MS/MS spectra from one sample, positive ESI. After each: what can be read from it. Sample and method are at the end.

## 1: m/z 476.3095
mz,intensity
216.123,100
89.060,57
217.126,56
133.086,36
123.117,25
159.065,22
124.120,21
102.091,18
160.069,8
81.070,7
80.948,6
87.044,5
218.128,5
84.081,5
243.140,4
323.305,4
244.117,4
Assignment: Ion formula probably C20H46NO11+. A better scan would help confirm this. Estimated probability 0.71. Observed at 117 s.
Peaks: m/z 81.070 C6H9+; m/z 87.044 C4H7O2+; m/z 89.060 C4H9O2+; m/z 123.117 C9H15+; m/z 133.086 C6H13O3+; m/z 159.065 C7H11O4+; m/z 216.123 C10H18NO4+; m/z 244.117 C11H18NO5+

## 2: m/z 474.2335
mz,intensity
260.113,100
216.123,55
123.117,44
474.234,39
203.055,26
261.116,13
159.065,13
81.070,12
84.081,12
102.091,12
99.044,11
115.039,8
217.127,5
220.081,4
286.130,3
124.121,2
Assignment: Ion formula probably C22H36NO10+. Estimated probability 0.70. Observed at 118 s.
Peaks: m/z 81.070 C6H9+; m/z 84.081 C5H10N+; m/z 99.044 C5H7O2+; m/z 102.091 C5H12NO+; m/z 115.039 C5H7O3+; m/z 123.117 C9H15+; m/z 159.065 C7H11O4+; m/z 203.055 C8H11O6+; m/z 216.123 C10H18NO4+; m/z 260.113 C11H18NO6+; m/z 474.234 precursor

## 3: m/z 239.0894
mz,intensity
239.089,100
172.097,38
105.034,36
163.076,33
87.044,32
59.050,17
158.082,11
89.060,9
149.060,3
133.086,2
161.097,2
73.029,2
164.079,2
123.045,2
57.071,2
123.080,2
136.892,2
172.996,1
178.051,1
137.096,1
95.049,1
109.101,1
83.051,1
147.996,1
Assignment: Ion formula C10H16NaO5+; adduct and structure open. This ion alone may not settle the call. Estimated probability 0.96. Observed at 122 s.
Peaks: m/z 57.071 C4H9+; m/z 59.050 C3H7O+; m/z 73.029 C3H5O2+; m/z 87.044 C4H7O2+; m/z 89.060 C4H9O2+; m/z 105.034 C7H5O+; m/z 123.045 C7H7O2+; m/z 123.080 C8H11O+; m/z 133.086 C6H13O3+; m/z 149.060 C9H9O2+ (CH7NaO3 lost); m/z 163.076 C10H11O2+ (H5NaO3 lost); m/z 239.089 precursor

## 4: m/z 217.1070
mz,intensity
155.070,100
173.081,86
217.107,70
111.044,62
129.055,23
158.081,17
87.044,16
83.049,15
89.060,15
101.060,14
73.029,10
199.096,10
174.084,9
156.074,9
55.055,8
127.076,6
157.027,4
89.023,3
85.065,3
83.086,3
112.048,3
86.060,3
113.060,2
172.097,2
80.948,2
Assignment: [M+H]+ of C10H16O5; best candidate, uncertain: Lactone G (AA-DEG), O=C1CCCCC(=O)OCCOCCO1. Estimated probability 0.62. Observed at 121 s.
Peaks: m/z 55.055 C4H7+; m/z 73.029 C3H5O2+; m/z 83.049 C5H7O+; m/z 87.044 C4H7O2+; m/z 89.060 C4H9O2+; m/z 101.060 C5H9O2+; m/z 111.044 C6H7O2+; m/z 127.076 C7H11O2+ (C3H6O3 lost); m/z 129.055 C6H9O3+ (C4H8O2 lost); m/z 155.070 C8H11O3+ (C2H6O2 lost); m/z 173.081 C8H13O4+ (C2H4O lost); m/z 199.096 C10H15O4+ (H2O lost); m/z 217.107 precursor
Possible structures for C10H16O5 [M+H]+ (probability): Lactone G (AA-DEG), O=C1CCCCC(=O)OCCOCCO1, p=62%; not listed, p=38%

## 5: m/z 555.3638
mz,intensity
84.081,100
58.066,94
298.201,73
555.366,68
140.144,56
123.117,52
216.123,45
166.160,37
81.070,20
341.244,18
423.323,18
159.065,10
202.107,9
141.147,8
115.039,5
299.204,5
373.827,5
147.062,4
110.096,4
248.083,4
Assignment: Ion C29H51N2O8+, likely [M+H]+ of C29H50N2O8; structure open. Estimated probability 0.89. Observed at 116 s.
Peaks: m/z 58.066 C3H8N+; m/z 81.070 C6H9+; m/z 84.081 C5H10N+; m/z 110.096 C7H12N+; m/z 115.039 C5H7O3+; m/z 123.117 C9H15+; m/z 140.144 C9H18N+; m/z 159.065 C7H11O4+; m/z 166.160 C11H20N+; m/z 202.107 C9H16NO4+; m/z 216.123 C10H18NO4+; m/z 298.201 C16H28NO4+; m/z 341.244 C18H33N2O4+; m/z 423.323 C24H43N2O4+; m/z 555.366 precursor

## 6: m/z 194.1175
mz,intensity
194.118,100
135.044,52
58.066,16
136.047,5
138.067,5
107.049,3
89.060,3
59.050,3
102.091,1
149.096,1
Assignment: Tentatively (4-carboxyphenyl)methyl-trimethylazanium, C[N+](C)(C)Cc1ccc(C(=O)O)cc1 or a related isomer (C11H16NO2, [M]+). Estimated probability 0.52. Observed at 115 s.
Peaks: m/z 58.066 C3H8N+; m/z 59.050 C3H7O+; m/z 107.049 C7H7O+ (C4H9NO lost); m/z 135.044 C8H7O2+ (C3H9N lost); m/z 194.118 precursor
Possible structures for C11H16NO2 [M]+ (probability): (4-carboxyphenyl)methyl-trimethylazanium, C[N+](C)(C)Cc1ccc(C(=O)O)cc1, p=39%; (3-carboxyphenyl)methyl-trimethylazanium, C[N+](C)(C)Cc1cccc(C(=O)O)c1, p=6%; not listed, p=55%

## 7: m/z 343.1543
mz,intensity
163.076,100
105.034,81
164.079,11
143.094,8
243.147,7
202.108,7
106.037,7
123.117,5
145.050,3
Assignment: [M+H]+ of C20H22O5; best candidate, uncertain: Di(propylene glycol) dibenzoate, CC(COCC(C)OC(=O)c1ccccc1)OC(=O)c1ccccc1. Class: Benzene and substituted derivatives. Estimated probability 0.60. Observed at 117 s.
Peaks: m/z 105.034 C7H5O+; m/z 123.117 C9H15+; m/z 163.076 C10H11O2+
Possible structures for C20H22O5 [M+H]+ (probability): Di(propylene glycol) dibenzoate, CC(COCC(C)OC(=O)c1ccccc1)OC(=O)c1ccccc1, p=60%; 2-(2-benzoyloxypropoxy)propyl benzoate, CC(COC(=O)c1ccccc1)OCC(C)OC(=O)c1ccccc1, p=11%; 3-(3-benzoyloxypropoxy)propyl benzoate, O=C(OCCCOCCCOC(=O)c1ccccc1)c1ccccc1, p=10%; 2-(1-benzoyloxypropan-2-yloxy)propyl benzoate, CC(COC(=O)c1ccccc1)OC(C)COC(=O)c1ccccc1, p=9%; not listed, p=10%

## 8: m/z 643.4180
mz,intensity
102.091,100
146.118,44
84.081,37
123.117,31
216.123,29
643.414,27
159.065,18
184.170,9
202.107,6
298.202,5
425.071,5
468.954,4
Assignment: Ion formula probably C33H59N2O10+. Estimated probability 0.59. Observed at 119 s.
Peaks: m/z 84.081 C5H10N+; m/z 102.091 C5H12NO+; m/z 123.117 C9H15+; m/z 146.118 C7H16NO2+; m/z 159.065 C7H11O4+; m/z 184.170 C11H22NO+; m/z 202.107 C9H16NO4+; m/z 216.123 C10H18NO4+; m/z 298.202 C16H28NO4+; m/z 643.414 precursor

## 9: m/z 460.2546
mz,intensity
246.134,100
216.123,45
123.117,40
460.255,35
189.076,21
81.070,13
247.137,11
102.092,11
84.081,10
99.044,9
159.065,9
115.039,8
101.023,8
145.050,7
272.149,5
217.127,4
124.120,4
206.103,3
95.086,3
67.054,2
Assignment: Ion C22H38NO9+, likely [M+H]+ of C22H37NO9; structure open. Estimated probability 0.87. Observed at 116 s.
Peaks: m/z 81.070 C6H9+; m/z 84.081 C5H10N+; m/z 99.044 C5H7O2+; m/z 101.023 C4H5O3+; m/z 102.092 C5H12NO+; m/z 115.039 C5H7O3+; m/z 123.117 C9H15+; m/z 145.050 C6H9O4+; m/z 159.065 C7H11O4+; m/z 189.076 C8H13O5+; m/z 216.123 C10H18NO4+; m/z 246.134 C11H20NO5+; m/z 272.149 C13H22NO5+; m/z 460.255 precursor
Possible structures for C22H37NO9 [M+H]+ (probability): COC(=O)CCC(=O)OC1CC(C)(C)N(CCOC(=O)CCC(=O)OCCO)C(C)(C)C1 (in silico), p=20%; not listed, p=80%

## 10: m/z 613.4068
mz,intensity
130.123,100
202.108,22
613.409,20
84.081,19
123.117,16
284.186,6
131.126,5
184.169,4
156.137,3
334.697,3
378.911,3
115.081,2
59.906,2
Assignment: Ion C32H57N2O9+, likely [M+H]+ of C32H56N2O9; structure open. A better scan would help confirm this. Estimated probability 0.71. Observed at 119 s.
Peaks: m/z 84.081 C5H10N+; m/z 123.117 C9H15+; m/z 130.123 C7H16NO+; m/z 184.169 C11H22NO+; m/z 202.108 C9H16NO4+; m/z 284.186 C15H26NO4+; m/z 613.409 precursor

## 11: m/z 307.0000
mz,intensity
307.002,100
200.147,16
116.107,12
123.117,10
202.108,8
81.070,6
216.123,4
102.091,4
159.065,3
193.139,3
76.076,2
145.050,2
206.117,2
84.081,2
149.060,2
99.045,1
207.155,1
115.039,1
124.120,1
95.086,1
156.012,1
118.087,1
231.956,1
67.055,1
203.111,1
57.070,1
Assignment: Low-mass fragments fit 99.045 C5H7O2+, 84.081 C5H10N+, 81.070 C6H9+, 76.076 C3H10NO+. Observed at 123 s.

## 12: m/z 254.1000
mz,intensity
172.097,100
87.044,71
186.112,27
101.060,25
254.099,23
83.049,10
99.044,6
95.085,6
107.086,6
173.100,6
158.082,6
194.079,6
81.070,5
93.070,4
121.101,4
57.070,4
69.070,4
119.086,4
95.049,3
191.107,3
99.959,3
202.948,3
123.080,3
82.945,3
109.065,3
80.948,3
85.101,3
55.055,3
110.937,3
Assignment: [M+Na]+ of C10H17NO5; best candidate, uncertain: 2-[acetyl(2-acetyloxyethyl)amino]ethyl acetate, CC(=O)OCCN(CCOC(C)=O)C(C)=O. Estimated probability 0.62. Observed at 120 s.
Peaks: m/z 81.070 C6H9+; m/z 83.049 C5H7O+; m/z 87.044 C4H7O2+; m/z 93.070 C7H9+; m/z 95.085 C7H11+; m/z 99.044 C5H7O2+; m/z 101.060 C5H9O2+; m/z 107.086 C8H11+; m/z 121.101 C9H13+; m/z 158.082 C7H12NO3+ (C3H5NaO2 lost); m/z 172.097 C8H14NO3+ (C2H3NaO2 lost); m/z 186.112 C9H16NO3+ (CHNaO2 lost); m/z 194.079 C8H13NNaO3+ (C2H4O2 lost); m/z 254.099 precursor
Possible structures for C10H17NO5 [M+Na]+ (probability): 2-[acetyl(2-acetyloxyethyl)amino]ethyl acetate, CC(=O)OCCN(CCOC(C)=O)C(C)=O, p=62%; not listed, p=38%

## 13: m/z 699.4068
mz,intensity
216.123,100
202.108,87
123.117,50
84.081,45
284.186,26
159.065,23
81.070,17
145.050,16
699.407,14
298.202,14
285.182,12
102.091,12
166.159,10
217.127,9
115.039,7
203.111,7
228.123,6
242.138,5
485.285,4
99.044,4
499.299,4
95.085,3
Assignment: Low-mass fragments fit 166.159 C11H20N+, 123.117 C9H15+, 115.039 C5H7O3+, 84.081 C5H10N+, 81.070 C6H9+. Possible markers: 84.081 (lysine or pipecolate immonium). Observed at 121 s.

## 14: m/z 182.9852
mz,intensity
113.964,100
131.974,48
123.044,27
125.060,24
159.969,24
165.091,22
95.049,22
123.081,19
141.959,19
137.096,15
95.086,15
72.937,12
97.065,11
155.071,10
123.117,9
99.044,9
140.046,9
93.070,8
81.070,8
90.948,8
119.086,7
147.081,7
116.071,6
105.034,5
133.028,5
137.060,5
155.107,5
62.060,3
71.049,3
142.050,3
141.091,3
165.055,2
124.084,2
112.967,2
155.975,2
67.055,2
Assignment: Probably not a sample metabolite as such: iron adduct ion, FeC5H7N2O2+. Estimated probability 0.93. Observed at 117 s.

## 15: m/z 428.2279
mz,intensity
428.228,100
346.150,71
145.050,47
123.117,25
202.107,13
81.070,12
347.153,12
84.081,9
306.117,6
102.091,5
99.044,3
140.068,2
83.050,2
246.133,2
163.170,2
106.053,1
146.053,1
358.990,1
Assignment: Candidate ion formulas, none certain: C21H34NO8+, score 0.43. Low-mass fragments fit 123.117 C9H15+, 84.081 C5H10N+, 81.070 C6H9+. Observed at 122 s.

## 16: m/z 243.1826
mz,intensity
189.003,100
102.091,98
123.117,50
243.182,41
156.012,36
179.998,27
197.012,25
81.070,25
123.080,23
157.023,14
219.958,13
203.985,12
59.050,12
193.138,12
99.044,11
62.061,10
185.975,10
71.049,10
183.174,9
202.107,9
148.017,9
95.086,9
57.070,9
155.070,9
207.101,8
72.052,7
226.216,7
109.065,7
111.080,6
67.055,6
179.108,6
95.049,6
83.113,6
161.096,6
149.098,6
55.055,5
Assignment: Low-mass fragments fit 123.117 C9H15+, 95.086 C7H11+, 81.070 C6H9+, 67.055 C5H7+, 62.061 C2H8NO+, 57.070 C4H9+, 55.055 C4H7+. Observed at 122 s.

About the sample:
Acquired on: Q Exactive
Study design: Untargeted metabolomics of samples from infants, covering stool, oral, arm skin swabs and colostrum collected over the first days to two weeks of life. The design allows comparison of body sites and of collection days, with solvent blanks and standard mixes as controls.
Run type: blank
Method: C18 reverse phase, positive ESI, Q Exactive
